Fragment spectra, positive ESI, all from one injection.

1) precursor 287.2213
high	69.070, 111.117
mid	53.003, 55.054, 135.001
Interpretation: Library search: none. Formula: undetermined. By mass alone: 111.117 C8H15+, 69.070 C5H9+, 55.054 C4H7+. Retention time: 12.2 min.

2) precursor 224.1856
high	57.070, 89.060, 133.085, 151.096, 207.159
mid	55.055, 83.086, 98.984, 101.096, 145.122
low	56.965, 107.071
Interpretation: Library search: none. Formula: undetermined. Retention time: 12.5 min.

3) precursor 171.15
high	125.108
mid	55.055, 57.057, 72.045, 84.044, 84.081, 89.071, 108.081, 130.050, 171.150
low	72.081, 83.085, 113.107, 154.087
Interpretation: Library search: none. Formula: undetermined. By mass alone: 125.108 C7H13N2+, 89.071 C3H9N2O+, 84.081 C5H10N+, 84.044 C4H6NO+, 72.045 C3H6NO+, 55.055 C4H7+. Retention time: 12.5 min.

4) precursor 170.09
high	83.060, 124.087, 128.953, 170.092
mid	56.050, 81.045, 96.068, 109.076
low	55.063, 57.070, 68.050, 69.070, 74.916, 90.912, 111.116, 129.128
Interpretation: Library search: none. Formula: undetermined. By mass alone: 56.050 C3H6N+. Retention time: 12.5 min.

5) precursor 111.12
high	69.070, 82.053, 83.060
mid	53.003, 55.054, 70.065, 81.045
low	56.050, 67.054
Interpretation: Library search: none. Formula: undetermined. Retention time: 12.3 min.

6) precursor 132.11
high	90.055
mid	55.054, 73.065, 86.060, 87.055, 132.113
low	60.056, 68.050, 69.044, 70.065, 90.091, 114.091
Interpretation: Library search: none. Formula: undetermined. Retention time: 12.3 min.

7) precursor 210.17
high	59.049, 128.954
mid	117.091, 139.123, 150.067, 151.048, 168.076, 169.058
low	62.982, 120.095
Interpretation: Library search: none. Formula: undetermined. By mass alone: 139.123 C8H15N2+. Retention time: 12.3 min.

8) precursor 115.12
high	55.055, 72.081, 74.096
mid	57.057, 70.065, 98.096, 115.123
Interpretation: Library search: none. Formula: undetermined. Retention time: 12.2 min.

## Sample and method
Organism: Homo sapiens
MS platform: Q Exactive
Preparation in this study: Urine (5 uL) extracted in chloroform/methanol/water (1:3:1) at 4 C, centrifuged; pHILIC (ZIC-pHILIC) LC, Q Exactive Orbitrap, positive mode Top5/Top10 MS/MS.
Extract: chloroform/methanol/water (1:3:1)
Method: pHILIC, Q Exactive, positive mode MS/MS
Smoking: NonSmoker
Clinical group: resistant hypertension patients
Material: urine
Dataset: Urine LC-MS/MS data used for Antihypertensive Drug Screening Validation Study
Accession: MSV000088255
